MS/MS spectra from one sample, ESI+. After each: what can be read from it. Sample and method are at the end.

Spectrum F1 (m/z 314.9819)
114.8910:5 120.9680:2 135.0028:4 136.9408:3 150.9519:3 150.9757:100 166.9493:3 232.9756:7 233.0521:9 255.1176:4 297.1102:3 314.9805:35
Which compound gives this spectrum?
Reads as inorganic or metal-containing ion. Retention 0.4 min.

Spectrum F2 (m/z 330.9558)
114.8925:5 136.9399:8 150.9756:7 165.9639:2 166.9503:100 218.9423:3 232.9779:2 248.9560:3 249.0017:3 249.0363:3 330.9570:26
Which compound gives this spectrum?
Reads as inorganic or metal-containing ion. Retention 0.4 min.

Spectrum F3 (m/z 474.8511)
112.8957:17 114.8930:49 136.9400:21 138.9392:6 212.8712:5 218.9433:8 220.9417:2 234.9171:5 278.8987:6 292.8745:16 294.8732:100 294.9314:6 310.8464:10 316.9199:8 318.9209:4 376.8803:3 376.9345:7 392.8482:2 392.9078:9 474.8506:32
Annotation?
Reads as inorganic or metal-containing ion. Retention 0.4 min.

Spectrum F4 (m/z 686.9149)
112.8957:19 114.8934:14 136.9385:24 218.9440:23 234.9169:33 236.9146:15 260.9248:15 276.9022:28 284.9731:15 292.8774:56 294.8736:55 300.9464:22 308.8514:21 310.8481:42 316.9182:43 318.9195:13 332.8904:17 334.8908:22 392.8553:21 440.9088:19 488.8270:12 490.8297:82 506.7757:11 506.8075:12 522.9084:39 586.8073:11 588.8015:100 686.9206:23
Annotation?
Reads as inorganic or metal-containing ion. Retention 0.4 min.

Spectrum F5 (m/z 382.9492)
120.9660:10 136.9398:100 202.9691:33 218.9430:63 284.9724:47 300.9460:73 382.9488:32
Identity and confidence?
Reads as inorganic or metal-containing ion. Retention 0.4 min.

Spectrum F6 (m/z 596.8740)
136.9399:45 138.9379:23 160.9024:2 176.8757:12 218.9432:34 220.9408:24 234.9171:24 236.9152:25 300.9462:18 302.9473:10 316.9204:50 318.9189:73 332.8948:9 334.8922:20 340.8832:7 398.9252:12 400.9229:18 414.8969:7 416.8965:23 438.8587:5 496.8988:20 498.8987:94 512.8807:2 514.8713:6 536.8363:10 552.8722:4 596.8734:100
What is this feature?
Reads as inorganic or metal-containing ion. Retention 0.5 min.

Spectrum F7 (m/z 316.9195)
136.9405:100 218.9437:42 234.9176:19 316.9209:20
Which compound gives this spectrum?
Likely salt cluster ion: C4H9O8PNaK2+. Retention 0.5 min.

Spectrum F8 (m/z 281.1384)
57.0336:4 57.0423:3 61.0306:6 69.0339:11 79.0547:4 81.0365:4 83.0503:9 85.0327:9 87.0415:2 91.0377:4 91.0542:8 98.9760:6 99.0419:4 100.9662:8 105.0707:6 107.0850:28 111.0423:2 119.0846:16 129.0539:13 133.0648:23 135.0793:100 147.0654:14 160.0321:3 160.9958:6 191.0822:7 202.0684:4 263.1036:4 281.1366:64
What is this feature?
Composition C15H21O5+; not identified further. Retention 0.7 min.

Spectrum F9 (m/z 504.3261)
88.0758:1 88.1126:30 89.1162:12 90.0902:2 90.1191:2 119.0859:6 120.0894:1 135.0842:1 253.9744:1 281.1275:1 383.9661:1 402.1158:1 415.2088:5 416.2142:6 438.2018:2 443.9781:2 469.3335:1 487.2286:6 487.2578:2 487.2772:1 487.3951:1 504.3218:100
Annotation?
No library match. Formula: undetermined. Fragments with one fitting formula: 119.0859 C9H11+, 88.1126 C5H14N+. Retention 0.7 min.

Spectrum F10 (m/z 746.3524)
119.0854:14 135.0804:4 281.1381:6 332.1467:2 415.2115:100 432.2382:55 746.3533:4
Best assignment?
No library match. Tentative formulas, best first: C42H52NO11+ (96% of fragment height). Fragments with one fitting formula: 119.0854 C9H11+. Retention 0.7 min.

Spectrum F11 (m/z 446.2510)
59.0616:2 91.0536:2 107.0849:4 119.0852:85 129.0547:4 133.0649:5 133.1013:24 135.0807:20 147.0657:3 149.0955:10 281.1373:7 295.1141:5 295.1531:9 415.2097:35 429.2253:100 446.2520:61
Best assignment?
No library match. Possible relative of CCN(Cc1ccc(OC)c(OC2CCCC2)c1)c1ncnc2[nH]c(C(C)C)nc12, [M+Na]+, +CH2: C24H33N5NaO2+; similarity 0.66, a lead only. Tentative formulas, best first: C20H36N3O8+ (93% of fragment height); C25H36NO6+ (88% of fragment height); C23H37NNaO6+ (93% of fragment height). Precursor loses NH3 to 429.2253, CH5N to 415.2097. Fragments with one fitting formula: 135.0807 C9H11O+, 133.1013 C10H13+, 119.0852 C9H11+. Retention 0.8 min.

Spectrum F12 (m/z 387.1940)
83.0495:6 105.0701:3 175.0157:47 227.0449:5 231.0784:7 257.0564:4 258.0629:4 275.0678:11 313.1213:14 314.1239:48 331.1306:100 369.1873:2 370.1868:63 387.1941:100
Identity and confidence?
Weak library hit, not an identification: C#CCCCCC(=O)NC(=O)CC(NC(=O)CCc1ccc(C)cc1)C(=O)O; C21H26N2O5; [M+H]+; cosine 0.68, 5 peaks. Formula: undetermined. Precursor loses C4H8 to 331.1306. Fragments with one fitting formula: 83.0495 C5H7O+. Retention 0.8 min.

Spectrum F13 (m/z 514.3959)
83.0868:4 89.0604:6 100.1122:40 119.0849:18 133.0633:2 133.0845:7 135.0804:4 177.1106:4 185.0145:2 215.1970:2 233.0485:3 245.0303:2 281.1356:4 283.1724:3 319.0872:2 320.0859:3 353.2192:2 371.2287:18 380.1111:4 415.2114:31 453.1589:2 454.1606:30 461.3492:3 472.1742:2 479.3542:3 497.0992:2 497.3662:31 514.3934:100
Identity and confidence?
Best ion formula, uncertain: C25H56NO9+. A better scan would help confirm this. Retention 0.9 min.

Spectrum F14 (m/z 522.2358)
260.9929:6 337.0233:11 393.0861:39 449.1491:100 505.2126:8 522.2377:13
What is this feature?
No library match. Tentative formulas, best first: C23H40NO10S+ (100% of fragment height). If right, neutral C23H36O10S, [M+NH4]+. Retention 0.9 min.

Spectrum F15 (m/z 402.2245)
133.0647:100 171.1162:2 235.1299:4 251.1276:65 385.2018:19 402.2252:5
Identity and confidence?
Best ion formula, uncertain: C23H32NO5+. Retention 1.0 min.

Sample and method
Method: positive mode
Run type: pooled QC
Study: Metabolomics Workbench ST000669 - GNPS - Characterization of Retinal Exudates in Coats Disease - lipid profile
Tags: Metabolomics Workbench, ST000669, MS analysis
